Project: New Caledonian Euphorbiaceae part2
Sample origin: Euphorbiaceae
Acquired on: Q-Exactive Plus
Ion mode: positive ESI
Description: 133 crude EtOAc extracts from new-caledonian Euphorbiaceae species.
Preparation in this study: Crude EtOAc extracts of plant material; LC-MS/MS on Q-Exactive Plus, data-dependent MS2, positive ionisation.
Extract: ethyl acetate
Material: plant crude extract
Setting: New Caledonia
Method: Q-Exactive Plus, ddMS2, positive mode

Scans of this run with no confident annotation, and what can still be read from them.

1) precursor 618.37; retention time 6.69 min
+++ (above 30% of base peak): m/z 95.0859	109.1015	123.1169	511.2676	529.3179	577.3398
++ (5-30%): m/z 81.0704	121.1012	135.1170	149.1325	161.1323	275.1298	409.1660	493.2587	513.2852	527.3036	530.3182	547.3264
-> Fragments with one fitting formula: 161.1323 C12H17+, 149.1325 C11H17+, 123.1169 C9H15+, 109.1015 C8H13+, 95.0859 C7H11+, 81.0704 C6H9+. Formula: undetermined. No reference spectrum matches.

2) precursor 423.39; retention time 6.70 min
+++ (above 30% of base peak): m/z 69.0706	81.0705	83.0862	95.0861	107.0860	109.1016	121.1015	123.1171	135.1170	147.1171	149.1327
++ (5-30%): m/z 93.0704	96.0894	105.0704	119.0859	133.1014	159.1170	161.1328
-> Fragments with one fitting formula: 161.1328 C12H17+, 159.1170 C12H15+, 149.1327 C11H17+, 123.1171 C9H15+, 119.0859 C9H11+, 109.1016 C8H13+, 107.0860 C8H11+, 105.0704 C8H9+, 95.0861 C7H11+, 93.0704 C7H9+, 83.0862 C6H11+, 81.0705 C6H9+, 69.0706 C5H9+. Formula: undetermined. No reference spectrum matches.

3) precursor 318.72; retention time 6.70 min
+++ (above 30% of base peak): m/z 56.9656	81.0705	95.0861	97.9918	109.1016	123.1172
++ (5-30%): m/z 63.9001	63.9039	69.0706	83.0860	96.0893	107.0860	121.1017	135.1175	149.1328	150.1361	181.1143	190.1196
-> Fragments with one fitting formula: 109.1016 C8H13+, 107.0860 C8H11+, 95.0861 C7H11+, 83.0860 C6H11+, 81.0705 C6H9+, 69.0706 C5H9+. Formula: undetermined. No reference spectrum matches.

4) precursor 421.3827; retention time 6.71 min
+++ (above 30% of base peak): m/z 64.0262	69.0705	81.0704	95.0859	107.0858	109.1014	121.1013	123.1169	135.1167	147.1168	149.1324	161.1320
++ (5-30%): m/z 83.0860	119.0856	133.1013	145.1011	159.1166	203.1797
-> Fragments with one fitting formula: 159.1166 C12H15+, 149.1324 C11H17+, 145.1011 C11H13+, 123.1169 C9H15+, 119.0856 C9H11+, 109.1014 C8H13+, 107.0858 C8H11+, 95.0859 C7H11+, 83.0860 C6H11+, 81.0704 C6H9+, 69.0705 C5H9+. Formula: undetermined. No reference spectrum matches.

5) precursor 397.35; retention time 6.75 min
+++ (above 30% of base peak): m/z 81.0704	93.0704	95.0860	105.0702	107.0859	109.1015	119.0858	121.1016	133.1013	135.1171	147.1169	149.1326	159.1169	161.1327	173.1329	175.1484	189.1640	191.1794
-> Fragments with one fitting formula: 173.1329 C13H17+, 161.1327 C12H17+, 159.1169 C12H15+, 149.1326 C11H17+, 119.0858 C9H11+, 109.1015 C8H13+, 107.0859 C8H11+, 105.0702 C8H9+, 95.0860 C7H11+, 93.0704 C7H9+, 81.0704 C6H9+. Formula: undetermined. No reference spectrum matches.

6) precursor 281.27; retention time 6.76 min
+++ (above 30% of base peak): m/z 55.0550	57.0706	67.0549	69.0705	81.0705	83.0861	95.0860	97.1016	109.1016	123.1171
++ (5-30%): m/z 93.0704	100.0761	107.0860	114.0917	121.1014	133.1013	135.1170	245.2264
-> Fragments with one fitting formula: 81.0705 C6H9+, 69.0705 C5H9+, 67.0549 C5H7+. Formula: undetermined. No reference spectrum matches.

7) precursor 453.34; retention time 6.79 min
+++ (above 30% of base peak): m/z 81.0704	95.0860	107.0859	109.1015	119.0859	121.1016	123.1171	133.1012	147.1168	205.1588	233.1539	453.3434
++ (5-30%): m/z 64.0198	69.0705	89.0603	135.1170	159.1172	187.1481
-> Fragments with one fitting formula: 159.1172 C12H15+, 123.1171 C9H15+, 119.0859 C9H11+, 109.1015 C8H13+, 107.0859 C8H11+, 95.0860 C7H11+, 89.0603 C4H9O2+, 81.0704 C6H9+, 69.0705 C5H9+. Formula: undetermined. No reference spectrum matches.

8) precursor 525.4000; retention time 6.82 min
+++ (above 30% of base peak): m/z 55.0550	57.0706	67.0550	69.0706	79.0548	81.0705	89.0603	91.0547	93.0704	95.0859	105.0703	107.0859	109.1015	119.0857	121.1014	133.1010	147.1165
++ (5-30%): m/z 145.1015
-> Fragments with one fitting formula: 145.1015 C11H13+, 119.0857 C9H11+, 109.1015 C8H13+, 107.0859 C8H11+, 105.0703 C8H9+, 95.0859 C7H11+, 93.0704 C7H9+, 91.0547 C7H7+, 89.0603 C4H9O2+, 81.0705 C6H9+, 79.0548 C6H7+, 69.0706 C5H9+, 57.0706 C4H9+. Formula: undetermined. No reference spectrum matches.

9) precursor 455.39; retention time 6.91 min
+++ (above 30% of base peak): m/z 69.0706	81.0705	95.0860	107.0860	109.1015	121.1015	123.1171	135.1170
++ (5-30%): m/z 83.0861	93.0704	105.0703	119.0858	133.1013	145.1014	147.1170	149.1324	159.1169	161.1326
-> Fragments with one fitting formula: 161.1326 C12H17+, 159.1169 C12H15+, 149.1324 C11H17+, 145.1014 C11H13+, 123.1171 C9H15+, 119.0858 C9H11+, 109.1015 C8H13+, 107.0860 C8H11+, 105.0703 C8H9+, 95.0860 C7H11+, 93.0704 C7H9+, 83.0861 C6H11+, 81.0705 C6H9+, 69.0706 C5H9+. Formula: undetermined. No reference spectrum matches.

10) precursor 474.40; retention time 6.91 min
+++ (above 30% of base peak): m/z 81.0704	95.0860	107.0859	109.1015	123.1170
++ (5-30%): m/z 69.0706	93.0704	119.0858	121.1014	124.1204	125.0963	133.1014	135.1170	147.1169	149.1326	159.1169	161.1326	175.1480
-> Tentative composition C31H53O3+. What was isolated is the M+1 isotope of that ion.

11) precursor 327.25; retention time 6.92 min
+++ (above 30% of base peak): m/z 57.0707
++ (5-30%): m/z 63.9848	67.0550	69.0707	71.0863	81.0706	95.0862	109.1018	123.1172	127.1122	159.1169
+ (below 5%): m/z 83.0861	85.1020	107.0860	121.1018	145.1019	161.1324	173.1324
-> Fragments with one fitting formula: 127.1122 C8H15O+, 123.1172 C9H15+, 109.1018 C8H13+, 95.0862 C7H11+, 81.0706 C6H9+. Formula: undetermined. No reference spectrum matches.

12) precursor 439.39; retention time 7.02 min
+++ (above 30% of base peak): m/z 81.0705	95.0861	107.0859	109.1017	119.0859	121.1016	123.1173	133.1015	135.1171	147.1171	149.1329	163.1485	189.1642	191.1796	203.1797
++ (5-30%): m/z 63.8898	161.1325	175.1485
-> Fragments with one fitting formula: 163.1485 C12H19+, 161.1325 C12H17+, 149.1329 C11H17+, 123.1173 C9H15+, 119.0859 C9H11+, 109.1017 C8H13+, 107.0859 C8H11+, 95.0861 C7H11+, 81.0705 C6H9+. Formula: undetermined. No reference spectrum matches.

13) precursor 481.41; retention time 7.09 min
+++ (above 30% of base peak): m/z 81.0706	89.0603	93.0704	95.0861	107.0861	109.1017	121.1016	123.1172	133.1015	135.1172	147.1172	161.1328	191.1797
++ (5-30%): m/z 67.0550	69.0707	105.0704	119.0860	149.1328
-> Fragments with one fitting formula: 161.1328 C12H17+, 149.1328 C11H17+, 123.1172 C9H15+, 119.0860 C9H11+, 109.1017 C8H13+, 107.0861 C8H11+, 105.0704 C8H9+, 95.0861 C7H11+, 93.0704 C7H9+, 89.0603 C4H9O2+, 81.0706 C6H9+. Formula: undetermined. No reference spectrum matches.

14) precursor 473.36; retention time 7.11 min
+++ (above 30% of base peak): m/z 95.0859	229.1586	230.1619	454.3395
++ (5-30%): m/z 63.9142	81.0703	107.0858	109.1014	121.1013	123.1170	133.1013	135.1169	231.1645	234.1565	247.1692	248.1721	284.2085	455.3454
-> Fragments with one fitting formula: 123.1170 C9H15+, 109.1014 C8H13+, 107.0858 C8H11+, 95.0859 C7H11+, 81.0703 C6H9+. Formula: undetermined. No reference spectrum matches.

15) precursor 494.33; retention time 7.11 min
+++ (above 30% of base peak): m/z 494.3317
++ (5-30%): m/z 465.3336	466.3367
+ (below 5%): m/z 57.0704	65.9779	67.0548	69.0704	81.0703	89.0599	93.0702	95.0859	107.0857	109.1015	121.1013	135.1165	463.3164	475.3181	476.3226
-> Fragments with one fitting formula: 109.1015 C8H13+, 107.0857 C8H11+, 95.0859 C7H11+, 93.0702 C7H9+, 89.0599 C4H9O2+, 81.0703 C6H9+, 69.0704 C5H9+, 67.0548 C5H7+, 57.0704 C4H9+. Formula: undetermined. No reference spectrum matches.
